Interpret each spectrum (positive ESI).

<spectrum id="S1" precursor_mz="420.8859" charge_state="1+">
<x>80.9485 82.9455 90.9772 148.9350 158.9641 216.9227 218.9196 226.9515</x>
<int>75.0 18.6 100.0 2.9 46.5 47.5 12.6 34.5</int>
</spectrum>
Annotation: Reads as inorganic or metal-containing ion. Estimated probability 0.80. Retention time: 7.7 min.

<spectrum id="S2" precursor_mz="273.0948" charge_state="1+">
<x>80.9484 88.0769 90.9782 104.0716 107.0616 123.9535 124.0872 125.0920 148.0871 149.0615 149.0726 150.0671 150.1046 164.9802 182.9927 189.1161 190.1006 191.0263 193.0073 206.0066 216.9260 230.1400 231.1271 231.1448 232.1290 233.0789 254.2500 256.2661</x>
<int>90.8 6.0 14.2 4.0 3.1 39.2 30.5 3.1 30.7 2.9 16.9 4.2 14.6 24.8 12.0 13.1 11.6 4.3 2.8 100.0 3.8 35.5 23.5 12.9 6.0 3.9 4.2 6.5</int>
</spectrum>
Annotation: Fragments with one fitting formula: 148.0871 C8H10N3+, 124.0872 C6H10N3+. Formula: undetermined. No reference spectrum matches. Retention time: 7.8 min.

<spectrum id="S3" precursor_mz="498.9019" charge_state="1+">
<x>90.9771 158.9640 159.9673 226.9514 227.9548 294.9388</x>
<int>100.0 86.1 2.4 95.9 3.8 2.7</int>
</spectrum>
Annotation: Probably not a sample metabolite as such: salt cluster ion, C7H3O10F6Na6+. Estimated probability 0.96. Retention time: 7.8 min.

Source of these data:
Listed for the study as a whole: Homo sapiens, environmental samples
Instrument: Orbitrap (Q-Exactive)
Study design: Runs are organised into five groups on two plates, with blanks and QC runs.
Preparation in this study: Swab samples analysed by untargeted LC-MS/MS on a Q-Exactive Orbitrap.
Material: swab
